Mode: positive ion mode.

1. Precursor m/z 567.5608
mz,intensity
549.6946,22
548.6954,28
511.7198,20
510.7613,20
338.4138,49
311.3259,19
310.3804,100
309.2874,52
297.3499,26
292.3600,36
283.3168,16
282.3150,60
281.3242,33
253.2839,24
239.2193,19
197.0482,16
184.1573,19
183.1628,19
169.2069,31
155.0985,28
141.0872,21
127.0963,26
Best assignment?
Best ion formula, uncertain: C39H71N2+. A better scan would help confirm this. Eluted at 73.0 min.

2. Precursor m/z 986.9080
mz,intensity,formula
969.9744,24,
713.7323,6,
687.7345,100,C48H95O+
685.7670,6,
659.7184,11,
631.6903,9,
605.6815,5,
603.6689,56,
577.6528,6,
Best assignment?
Best ion formula, uncertain: C63H120NO6+. A better scan would help confirm this. Confidence 0.72. Eluted at 73.0 min.

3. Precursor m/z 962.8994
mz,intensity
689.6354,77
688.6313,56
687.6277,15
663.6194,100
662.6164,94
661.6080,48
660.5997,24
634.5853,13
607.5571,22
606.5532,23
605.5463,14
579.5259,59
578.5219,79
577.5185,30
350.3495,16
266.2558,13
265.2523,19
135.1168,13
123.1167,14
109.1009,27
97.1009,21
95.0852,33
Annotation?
Best ion formula, uncertain: C61H118NO6+. The selected precursor is its M+2 isotope peak. Eluted at 73.1 min.

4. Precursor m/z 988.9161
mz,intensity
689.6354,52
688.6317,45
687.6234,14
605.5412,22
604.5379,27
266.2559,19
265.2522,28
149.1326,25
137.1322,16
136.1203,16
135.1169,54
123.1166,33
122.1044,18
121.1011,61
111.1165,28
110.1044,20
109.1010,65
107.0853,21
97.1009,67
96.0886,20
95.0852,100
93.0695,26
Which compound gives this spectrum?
Best ion formula, uncertain: C63H120NO6+. Eluted at 73.1 min.

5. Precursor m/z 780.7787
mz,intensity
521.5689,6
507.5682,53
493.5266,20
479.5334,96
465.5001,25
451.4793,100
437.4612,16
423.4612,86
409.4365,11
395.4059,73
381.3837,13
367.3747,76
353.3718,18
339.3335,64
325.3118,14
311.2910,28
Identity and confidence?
Best ion formula, uncertain: C50H102NO4+. A better scan would help confirm this. Some main peaks are unassigned, so the spectrum may be mixed. Eluted at 73.1 min.

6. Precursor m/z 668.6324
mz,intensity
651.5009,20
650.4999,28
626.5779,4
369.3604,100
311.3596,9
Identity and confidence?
Best ion formula, uncertain: C45H82NO2+. Confidence 0.66. Eluted at 73.2 min.

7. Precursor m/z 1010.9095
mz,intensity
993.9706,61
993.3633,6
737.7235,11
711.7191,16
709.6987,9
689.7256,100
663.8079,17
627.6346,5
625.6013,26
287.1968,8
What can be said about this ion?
The ion is C65H120NO6+. A better scan would help confirm this. Eluted at 73.2 min.

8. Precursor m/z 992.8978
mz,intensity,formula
975.9744,37,
975.3046,8,
735.6935,10,
719.7993,8,C50H103O+
712.7291,5,
710.6912,32,C49H90O2+•
709.7328,19,
708.7513,7,
707.6990,6,
647.7067,100,C45H91O+
626.6097,14,C39H80NO4+
625.6912,29,
624.6661,6,C41H86NO2+
623.5040,5,C41H67O4+
Identity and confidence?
Best ion formula, uncertain: C65H118NO5+. Eluted at 73.2 min.

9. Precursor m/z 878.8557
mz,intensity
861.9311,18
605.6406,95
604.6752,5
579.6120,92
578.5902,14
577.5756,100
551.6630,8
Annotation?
Best ion formula, uncertain: C56H112NO5+. A better scan would help confirm this. Eluted at 73.3 min.

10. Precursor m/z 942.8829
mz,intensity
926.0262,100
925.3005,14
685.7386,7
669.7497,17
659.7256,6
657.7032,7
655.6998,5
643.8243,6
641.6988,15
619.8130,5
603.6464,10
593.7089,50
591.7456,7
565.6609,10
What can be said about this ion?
Best ion formula, uncertain: C61H116NO5+. A better scan would help confirm this. Some main peaks are unassigned, so the spectrum may be mixed. Eluted at 73.3 min.

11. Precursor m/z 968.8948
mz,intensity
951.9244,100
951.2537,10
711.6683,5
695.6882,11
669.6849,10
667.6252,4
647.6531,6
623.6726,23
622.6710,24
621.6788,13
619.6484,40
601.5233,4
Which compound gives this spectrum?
Best ion formula, uncertain: C63H118NO5+. A better scan would help confirm this. Eluted at 73.3 min.

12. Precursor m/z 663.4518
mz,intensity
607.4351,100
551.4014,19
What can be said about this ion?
The ion is C42H64O4P+. A better scan would help confirm this. Some main peaks are unassigned, so the spectrum may be mixed. Eluted at 73.4 min.

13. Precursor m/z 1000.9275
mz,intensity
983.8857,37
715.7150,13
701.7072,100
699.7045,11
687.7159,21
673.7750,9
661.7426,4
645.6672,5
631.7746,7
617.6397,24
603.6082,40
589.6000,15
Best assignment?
Best ion formula, uncertain: C64H122NO6+. A better scan would help confirm this. Eluted at 73.4 min.

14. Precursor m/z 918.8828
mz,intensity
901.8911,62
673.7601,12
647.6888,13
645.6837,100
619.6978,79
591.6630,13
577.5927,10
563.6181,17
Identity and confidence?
Best ion formula, uncertain: C59H116NO5+. Eluted at 73.5 min.

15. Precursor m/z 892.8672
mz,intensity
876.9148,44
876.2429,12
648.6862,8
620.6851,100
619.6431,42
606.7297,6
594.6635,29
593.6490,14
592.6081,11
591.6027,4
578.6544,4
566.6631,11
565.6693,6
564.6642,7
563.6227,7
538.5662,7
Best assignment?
Best ion formula, uncertain: C57H114NO5+. Eluted at 73.5 min.

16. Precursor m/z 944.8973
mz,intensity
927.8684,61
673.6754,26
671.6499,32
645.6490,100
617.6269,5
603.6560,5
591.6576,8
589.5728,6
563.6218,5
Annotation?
Best ion formula, uncertain: C61H118NO5+. A better scan would help confirm this. Eluted at 73.5 min.

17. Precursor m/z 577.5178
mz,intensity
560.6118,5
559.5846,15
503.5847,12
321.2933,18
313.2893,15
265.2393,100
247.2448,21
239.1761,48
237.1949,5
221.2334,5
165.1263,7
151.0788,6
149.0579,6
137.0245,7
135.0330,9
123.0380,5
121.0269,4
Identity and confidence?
Best ion formula, uncertain: C37H69O4+. A better scan would help confirm this. Some main peaks are unassigned, so the spectrum may be mixed. Eluted at 73.6 min.

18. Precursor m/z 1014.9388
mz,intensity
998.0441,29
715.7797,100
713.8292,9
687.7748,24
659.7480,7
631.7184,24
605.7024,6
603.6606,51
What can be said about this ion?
Best ion formula, uncertain: C65H124NO6+. A better scan would help confirm this. Eluted at 73.6 min.

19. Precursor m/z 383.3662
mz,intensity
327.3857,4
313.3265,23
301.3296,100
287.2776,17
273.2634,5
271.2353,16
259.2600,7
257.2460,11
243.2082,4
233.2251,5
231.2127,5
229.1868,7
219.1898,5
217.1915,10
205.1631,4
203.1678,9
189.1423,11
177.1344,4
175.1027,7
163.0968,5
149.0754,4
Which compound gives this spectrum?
The ion is C28H47+. A better scan would help confirm this. Some main peaks are unassigned, so the spectrum may be mixed. Eluted at 73.6 min.

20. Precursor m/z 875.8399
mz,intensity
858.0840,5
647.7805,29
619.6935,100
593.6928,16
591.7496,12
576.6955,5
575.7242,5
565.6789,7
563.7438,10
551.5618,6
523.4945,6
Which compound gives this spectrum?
The ion is C57H111O5+. A better scan would help confirm this. Eluted at 73.7 min.

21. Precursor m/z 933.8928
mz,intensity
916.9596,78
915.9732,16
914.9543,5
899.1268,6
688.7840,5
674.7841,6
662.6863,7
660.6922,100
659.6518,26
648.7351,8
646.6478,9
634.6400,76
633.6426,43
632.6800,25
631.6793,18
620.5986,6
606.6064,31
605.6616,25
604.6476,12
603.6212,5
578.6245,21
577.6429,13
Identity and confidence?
Best ion formula, uncertain: C59H117N2O5+. A better scan would help confirm this. Eluted at 73.7 min.

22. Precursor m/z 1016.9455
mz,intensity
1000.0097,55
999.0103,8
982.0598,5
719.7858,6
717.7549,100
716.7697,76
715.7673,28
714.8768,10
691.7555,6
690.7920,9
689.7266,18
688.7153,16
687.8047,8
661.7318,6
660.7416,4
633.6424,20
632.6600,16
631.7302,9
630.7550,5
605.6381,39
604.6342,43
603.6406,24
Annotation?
Best ion formula, uncertain: C65H124NO6+. The selected precursor is its M+2 isotope peak. Eluted at 73.7 min.

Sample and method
Species: Homo sapiens
MS platform: LTQ Orbitrap Velos
Method: lipidomics, positive mode
Treatment: MERS-CoV delta16 mutant infection
Time: 18 hours
Material: Calu-3 2B4 cells
Dataset: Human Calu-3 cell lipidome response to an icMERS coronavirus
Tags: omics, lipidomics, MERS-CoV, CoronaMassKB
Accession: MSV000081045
